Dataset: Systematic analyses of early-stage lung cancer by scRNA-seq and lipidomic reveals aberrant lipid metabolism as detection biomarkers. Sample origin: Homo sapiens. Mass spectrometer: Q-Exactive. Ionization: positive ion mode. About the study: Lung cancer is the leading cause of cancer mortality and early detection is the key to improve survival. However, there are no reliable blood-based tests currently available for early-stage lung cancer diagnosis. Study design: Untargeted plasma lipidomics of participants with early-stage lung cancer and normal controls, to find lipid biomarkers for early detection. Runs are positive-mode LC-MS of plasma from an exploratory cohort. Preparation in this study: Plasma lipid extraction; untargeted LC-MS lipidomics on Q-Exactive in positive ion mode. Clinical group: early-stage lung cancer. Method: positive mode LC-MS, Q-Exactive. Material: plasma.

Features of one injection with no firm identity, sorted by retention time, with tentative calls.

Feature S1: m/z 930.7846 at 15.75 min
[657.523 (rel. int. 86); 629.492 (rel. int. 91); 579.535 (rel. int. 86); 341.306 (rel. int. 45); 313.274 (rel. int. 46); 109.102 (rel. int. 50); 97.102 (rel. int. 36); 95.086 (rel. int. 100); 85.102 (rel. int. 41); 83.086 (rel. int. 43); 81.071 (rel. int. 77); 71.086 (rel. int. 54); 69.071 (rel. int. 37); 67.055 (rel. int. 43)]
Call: Small ions: 109.102 C8H13+, 97.102 C7H13+, 95.086 C7H11+, 85.102 C6H13+, 83.086 C6H11+, 81.071 C6H9+, 71.086 C5H11+, 69.071 C5H9+, 67.055 C5H7+.

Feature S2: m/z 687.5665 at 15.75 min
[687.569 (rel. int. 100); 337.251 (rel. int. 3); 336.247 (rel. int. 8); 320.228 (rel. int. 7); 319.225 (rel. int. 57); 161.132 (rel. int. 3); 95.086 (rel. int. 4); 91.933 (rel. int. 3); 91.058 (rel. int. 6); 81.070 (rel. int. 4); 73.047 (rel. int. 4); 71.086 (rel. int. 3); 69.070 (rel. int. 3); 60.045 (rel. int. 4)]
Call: Probably CE 18:2;O, C45H76O3, as [M+Na]+. Confidence 0.78.
Peaks: 687.569 = precursor; 319.225 = C18H32NaO3+; 161.132 = C12H17+; 95.086 = C7H11+; 81.070 = C6H9+; 71.086 = C5H11+; 69.070 = C5H9+

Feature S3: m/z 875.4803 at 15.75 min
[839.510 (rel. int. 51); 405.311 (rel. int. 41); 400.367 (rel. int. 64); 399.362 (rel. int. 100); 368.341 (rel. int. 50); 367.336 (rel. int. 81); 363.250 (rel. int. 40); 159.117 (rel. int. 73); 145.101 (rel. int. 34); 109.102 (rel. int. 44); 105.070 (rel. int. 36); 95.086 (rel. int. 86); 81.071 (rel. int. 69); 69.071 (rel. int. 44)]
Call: Precursor loses HCl to 839.510. Small ions: 109.102 C8H13+, 105.070 C8H9+, 95.086 C7H11+, 81.071 C6H9+, 69.071 C5H9+.

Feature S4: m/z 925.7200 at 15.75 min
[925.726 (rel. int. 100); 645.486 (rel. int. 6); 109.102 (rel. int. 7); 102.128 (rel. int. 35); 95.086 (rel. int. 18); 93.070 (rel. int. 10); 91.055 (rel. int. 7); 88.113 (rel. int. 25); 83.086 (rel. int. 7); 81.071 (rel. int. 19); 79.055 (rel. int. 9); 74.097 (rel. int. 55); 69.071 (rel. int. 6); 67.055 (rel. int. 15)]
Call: The ion is C59H98NaO6+.

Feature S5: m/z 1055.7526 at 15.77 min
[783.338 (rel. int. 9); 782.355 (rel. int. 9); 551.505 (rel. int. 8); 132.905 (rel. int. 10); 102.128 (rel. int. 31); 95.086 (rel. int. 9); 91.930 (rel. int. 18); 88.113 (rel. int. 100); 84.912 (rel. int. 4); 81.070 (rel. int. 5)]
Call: Small ions: 102.128 C6H16N+, 95.086 C7H11+, 88.113 C5H14N+.

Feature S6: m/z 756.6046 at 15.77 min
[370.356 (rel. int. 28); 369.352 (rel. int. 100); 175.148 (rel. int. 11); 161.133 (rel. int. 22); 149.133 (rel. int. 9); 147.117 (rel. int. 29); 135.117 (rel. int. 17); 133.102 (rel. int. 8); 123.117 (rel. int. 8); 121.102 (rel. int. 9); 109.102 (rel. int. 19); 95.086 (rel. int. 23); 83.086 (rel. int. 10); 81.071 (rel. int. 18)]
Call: Small ions: 135.117 C10H15+, 133.102 C10H13+, 123.117 C9H15+, 121.102 C9H13+, 109.102 C8H13+, 95.086 C7H11+, 83.086 C6H11+, 81.071 C6H9+.

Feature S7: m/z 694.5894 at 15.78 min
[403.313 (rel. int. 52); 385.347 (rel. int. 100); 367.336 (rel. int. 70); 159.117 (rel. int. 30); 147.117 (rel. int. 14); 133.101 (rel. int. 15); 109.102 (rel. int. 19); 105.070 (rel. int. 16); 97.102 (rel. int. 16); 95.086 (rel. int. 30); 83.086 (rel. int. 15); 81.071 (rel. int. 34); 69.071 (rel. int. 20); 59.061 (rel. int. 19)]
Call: Ion formula probably C43H81ClNO3+. Likely class: Steroids and steroid derivatives. Confidence 0.80.
Peaks: 367.336 = C27H43+; 159.117 = C12H15+; 147.117 = C11H15+; 133.101 = C10H13+; 109.102 = C8H13+; 105.070 = C8H9+; 97.102 = C7H13+; 95.086 = C7H11+; 83.086 = C6H11+; 81.071 = C6H9+; 69.071 = C5H9+

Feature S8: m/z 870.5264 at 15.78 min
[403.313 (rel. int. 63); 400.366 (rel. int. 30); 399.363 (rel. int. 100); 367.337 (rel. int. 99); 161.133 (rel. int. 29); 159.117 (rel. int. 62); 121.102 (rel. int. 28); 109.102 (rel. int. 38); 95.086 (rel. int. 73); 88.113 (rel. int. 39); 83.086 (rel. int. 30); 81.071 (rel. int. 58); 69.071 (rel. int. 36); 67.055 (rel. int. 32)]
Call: Small ions: 121.102 C9H13+, 109.102 C8H13+, 95.086 C7H11+, 88.113 C5H14N+, 83.086 C6H11+, 81.071 C6H9+, 69.071 C5H9+, 67.055 C5H7+.

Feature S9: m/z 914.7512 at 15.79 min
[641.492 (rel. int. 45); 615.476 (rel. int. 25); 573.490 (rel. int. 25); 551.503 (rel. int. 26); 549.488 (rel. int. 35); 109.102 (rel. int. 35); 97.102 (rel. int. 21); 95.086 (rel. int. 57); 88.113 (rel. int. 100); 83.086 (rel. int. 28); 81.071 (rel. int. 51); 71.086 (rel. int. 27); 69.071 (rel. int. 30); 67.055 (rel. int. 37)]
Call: Small ions: 109.102 C8H13+, 97.102 C7H13+, 95.086 C7H11+, 88.113 C5H14N+, 83.086 C6H11+, 81.071 C6H9+, 71.086 C5H11+, 69.071 C5H9+, 67.055 C5H7+.

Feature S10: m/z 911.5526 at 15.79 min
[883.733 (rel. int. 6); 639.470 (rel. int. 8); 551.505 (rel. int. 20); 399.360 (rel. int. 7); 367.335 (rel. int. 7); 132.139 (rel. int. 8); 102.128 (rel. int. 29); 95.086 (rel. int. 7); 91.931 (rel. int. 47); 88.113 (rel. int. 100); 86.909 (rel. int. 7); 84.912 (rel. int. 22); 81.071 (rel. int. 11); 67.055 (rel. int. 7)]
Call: Small ions: 132.139 C7H18NO+, 102.128 C6H16N+, 95.086 C7H11+, 88.113 C5H14N+, 81.071 C6H9+, 67.055 C5H7+.

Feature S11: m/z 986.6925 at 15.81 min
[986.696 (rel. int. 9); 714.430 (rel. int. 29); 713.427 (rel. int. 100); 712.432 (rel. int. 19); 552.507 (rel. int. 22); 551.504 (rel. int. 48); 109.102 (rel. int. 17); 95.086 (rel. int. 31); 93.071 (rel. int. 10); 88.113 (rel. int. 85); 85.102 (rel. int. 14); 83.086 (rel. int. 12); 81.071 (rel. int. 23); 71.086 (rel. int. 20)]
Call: Small ions: 109.102 C8H13+, 95.086 C7H11+, 93.071 C7H9+, 88.113 C5H14N+, 85.102 C6H13+, 83.086 C6H11+, 81.071 C6H9+, 71.086 C5H11+.

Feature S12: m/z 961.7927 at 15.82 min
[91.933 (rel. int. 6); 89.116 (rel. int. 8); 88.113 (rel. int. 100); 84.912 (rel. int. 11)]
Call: Ion formula probably C61H105N2O6+. This ion alone may not settle the call. Confidence 0.90.
Peaks: 88.113 = C5H14N+

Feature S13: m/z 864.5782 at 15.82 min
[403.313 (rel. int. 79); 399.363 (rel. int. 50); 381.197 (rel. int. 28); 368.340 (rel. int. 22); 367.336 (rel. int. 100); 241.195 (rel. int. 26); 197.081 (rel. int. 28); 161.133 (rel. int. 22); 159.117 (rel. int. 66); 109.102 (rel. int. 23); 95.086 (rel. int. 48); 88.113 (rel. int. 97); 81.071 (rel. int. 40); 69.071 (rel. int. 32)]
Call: Small ions: 161.133 C12H17+, 109.102 C8H13+, 95.086 C7H11+, 88.113 C5H14N+, 81.071 C6H9+, 69.071 C5H9+.

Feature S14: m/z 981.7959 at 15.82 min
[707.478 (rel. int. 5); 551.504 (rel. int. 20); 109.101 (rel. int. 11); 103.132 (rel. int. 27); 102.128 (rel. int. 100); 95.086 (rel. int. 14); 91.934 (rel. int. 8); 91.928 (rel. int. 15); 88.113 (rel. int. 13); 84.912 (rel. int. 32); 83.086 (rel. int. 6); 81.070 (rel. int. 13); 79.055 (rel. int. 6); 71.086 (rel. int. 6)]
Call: Small ions: 109.101 C8H13+, 102.128 C6H16N+, 95.086 C7H11+, 88.113 C5H14N+, 83.086 C6H11+, 81.070 C6H9+, 79.055 C6H7+, 71.086 C5H11+.

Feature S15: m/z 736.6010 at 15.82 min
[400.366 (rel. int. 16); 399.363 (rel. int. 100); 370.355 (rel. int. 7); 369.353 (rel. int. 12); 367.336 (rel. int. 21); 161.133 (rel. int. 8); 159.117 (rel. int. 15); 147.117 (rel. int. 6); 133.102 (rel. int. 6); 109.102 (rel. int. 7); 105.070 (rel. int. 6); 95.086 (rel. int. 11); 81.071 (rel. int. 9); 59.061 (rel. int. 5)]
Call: Ion formula probably C51H78NO2+. This spectrum alone may not be enough to confirm it. Confidence 0.60.
Peaks: 399.363 = C28H47O+; 369.353 = C27H45+; 367.336 = C27H43+; 161.133 = C12H17+; 159.117 = C12H15+; 147.117 = C11H15+; 133.102 = C10H13+; 109.102 = C8H13+; 105.070 = C8H9+; 95.086 = C7H11+; 81.071 = C6H9+

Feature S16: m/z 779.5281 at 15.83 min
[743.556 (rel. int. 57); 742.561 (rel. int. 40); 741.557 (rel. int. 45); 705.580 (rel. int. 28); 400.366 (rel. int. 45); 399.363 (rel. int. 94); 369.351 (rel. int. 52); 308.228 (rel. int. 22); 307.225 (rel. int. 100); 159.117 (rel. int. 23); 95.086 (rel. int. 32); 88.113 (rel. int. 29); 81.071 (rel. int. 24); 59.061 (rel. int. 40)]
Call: Precursor loses HCl to 743.556. Small ions: 95.086 C7H11+, 88.113 C5H14N+, 81.071 C6H9+, 59.061 C2H7N2+.

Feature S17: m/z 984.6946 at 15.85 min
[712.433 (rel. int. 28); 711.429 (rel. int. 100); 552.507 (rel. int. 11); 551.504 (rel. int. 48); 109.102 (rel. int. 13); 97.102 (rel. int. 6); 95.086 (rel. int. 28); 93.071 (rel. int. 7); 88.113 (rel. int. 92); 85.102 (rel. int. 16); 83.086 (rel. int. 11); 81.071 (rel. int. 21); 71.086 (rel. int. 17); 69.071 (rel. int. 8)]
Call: Small ions: 109.102 C8H13+, 97.102 C7H13+, 95.086 C7H11+, 93.071 C7H9+, 88.113 C5H14N+, 85.102 C6H13+, 83.086 C6H11+, 81.071 C6H9+, 71.086 C5H11+, 69.071 C5H9+.

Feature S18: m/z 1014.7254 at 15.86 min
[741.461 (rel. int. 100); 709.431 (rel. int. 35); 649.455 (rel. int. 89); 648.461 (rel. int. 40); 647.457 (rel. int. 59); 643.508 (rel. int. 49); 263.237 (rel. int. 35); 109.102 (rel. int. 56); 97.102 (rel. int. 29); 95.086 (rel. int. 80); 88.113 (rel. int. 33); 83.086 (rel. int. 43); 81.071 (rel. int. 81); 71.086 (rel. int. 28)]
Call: Small ions: 109.102 C8H13+, 97.102 C7H13+, 95.086 C7H11+, 88.113 C5H14N+, 83.086 C6H11+, 81.071 C6H9+, 71.086 C5H11+.

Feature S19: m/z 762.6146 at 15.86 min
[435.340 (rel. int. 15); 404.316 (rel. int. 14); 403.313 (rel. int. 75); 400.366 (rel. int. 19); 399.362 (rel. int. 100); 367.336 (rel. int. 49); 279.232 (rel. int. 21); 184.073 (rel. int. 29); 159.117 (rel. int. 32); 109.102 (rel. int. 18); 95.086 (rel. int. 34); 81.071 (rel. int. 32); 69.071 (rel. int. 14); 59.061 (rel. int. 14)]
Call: Small ions: 109.102 C8H13+, 95.086 C7H11+, 81.071 C6H9+, 69.071 C5H9+, 59.061 C2H7N2+.

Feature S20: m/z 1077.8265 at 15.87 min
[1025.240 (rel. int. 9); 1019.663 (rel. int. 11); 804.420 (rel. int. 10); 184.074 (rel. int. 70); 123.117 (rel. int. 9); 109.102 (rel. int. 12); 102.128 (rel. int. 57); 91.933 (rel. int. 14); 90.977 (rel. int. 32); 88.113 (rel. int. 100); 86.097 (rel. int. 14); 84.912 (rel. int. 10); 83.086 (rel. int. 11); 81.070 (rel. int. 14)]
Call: Small ions: 123.117 C9H15+, 109.102 C8H13+, 102.128 C6H16N+, 88.113 C5H14N+, 86.097 C5H12N+, 83.086 C6H11+, 81.070 C6H9+.

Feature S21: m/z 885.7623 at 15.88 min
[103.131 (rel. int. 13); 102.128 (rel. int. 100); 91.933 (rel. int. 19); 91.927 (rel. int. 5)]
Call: Ion formula probably C55H101N2O6+. This ion alone may not settle the call. Confidence 0.69.
Peaks: 102.128 = C6H16N+

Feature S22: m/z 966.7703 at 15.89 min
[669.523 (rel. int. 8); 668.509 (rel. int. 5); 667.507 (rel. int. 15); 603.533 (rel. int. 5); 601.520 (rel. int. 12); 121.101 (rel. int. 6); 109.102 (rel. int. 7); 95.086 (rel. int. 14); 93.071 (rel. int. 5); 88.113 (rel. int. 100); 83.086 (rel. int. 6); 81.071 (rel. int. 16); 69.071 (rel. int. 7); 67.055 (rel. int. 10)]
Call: Small ions: 121.101 C9H13+, 109.102 C8H13+, 95.086 C7H11+, 93.071 C7H9+, 88.113 C5H14N+, 83.086 C6H11+, 81.071 C6H9+, 69.071 C5H9+, 67.055 C5H7+.

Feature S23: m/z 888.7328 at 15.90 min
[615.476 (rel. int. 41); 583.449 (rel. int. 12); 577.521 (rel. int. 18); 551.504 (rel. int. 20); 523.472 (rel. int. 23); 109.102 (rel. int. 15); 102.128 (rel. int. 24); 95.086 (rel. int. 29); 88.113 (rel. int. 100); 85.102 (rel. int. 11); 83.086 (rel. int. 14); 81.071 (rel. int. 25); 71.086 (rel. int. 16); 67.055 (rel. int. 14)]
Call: Ion formula probably C52H99NNaO8+. This ion alone may not settle the call. Confidence 0.56.
Peaks: 109.102 = C8H13+; 102.128 = C6H16N+; 95.086 = C7H11+; 88.113 = C5H14N+; 85.102 = C6H13+; 83.086 = C6H11+; 81.071 = C6H9+; 71.086 = C5H11+; 67.055 = C5H7+

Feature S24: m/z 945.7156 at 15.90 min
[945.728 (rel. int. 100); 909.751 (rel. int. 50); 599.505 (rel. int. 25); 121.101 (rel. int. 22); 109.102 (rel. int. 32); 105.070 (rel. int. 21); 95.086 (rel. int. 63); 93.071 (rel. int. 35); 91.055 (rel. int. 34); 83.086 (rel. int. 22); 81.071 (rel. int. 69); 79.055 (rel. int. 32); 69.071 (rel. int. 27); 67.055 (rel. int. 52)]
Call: Small ions: 121.101 C9H13+, 109.102 C8H13+, 105.070 C8H9+, 95.086 C7H11+, 93.071 C7H9+, 91.055 C7H7+, 83.086 C6H11+, 81.071 C6H9+, 79.055 C6H7+, 69.071 C5H9+, 67.055 C5H7+. Often a marker: 91.055 (benzyl or tropylium); isomers are possible.

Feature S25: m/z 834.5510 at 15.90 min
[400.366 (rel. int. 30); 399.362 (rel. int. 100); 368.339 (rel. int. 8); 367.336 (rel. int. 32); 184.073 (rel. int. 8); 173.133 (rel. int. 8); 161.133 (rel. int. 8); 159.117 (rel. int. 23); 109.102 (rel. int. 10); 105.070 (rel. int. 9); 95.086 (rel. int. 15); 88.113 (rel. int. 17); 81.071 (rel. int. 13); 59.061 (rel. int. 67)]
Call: Small ions: 109.102 C8H13+, 105.070 C8H9+, 95.086 C7H11+, 88.113 C5H14N+, 81.071 C6H9+, 59.061 C2H7N2+.

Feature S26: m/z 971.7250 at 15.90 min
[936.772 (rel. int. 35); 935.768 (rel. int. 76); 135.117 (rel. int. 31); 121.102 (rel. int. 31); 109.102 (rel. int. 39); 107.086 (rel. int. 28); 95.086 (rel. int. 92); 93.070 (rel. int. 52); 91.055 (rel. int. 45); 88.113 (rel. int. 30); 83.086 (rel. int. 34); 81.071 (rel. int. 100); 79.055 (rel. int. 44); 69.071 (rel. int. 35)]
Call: Small ions: 135.117 C10H15+, 121.102 C9H13+, 109.102 C8H13+, 107.086 C8H11+, 95.086 C7H11+, 93.070 C7H9+, 91.055 C7H7+, 88.113 C5H14N+, 83.086 C6H11+, 81.071 C6H9+, 79.055 C6H7+, 69.071 C5H9+. Often a marker: 91.055 (benzyl or tropylium); isomers are possible.

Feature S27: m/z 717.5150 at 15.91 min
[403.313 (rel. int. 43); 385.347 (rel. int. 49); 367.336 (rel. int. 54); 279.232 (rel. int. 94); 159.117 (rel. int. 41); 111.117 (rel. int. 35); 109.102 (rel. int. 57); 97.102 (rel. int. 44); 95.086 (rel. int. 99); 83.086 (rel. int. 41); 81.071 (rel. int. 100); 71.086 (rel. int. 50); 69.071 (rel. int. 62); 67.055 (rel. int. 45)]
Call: Small ions: 111.117 C8H15+, 109.102 C8H13+, 97.102 C7H13+, 95.086 C7H11+, 83.086 C6H11+, 81.071 C6H9+, 71.086 C5H11+, 69.071 C5H9+, 67.055 C5H7+.

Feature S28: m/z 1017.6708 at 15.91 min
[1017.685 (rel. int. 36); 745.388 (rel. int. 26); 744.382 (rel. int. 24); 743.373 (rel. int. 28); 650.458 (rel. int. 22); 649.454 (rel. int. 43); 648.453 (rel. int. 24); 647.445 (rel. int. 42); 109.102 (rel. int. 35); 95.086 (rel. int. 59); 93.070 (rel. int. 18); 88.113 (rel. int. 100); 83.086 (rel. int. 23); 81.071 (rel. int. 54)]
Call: Small ions: 109.102 C8H13+, 95.086 C7H11+, 93.070 C7H9+, 88.113 C5H14N+, 83.086 C6H11+, 81.071 C6H9+.

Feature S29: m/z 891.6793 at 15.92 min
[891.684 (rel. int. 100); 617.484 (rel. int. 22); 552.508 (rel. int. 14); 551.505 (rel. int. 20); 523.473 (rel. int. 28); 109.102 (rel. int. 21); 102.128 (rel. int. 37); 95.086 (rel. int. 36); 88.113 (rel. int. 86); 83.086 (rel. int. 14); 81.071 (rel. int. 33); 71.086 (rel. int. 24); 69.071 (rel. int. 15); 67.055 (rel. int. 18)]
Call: Small ions: 109.102 C8H13+, 102.128 C6H16N+, 95.086 C7H11+, 88.113 C5H14N+, 83.086 C6H11+, 81.071 C6H9+, 71.086 C5H11+, 69.071 C5H9+, 67.055 C5H7+.
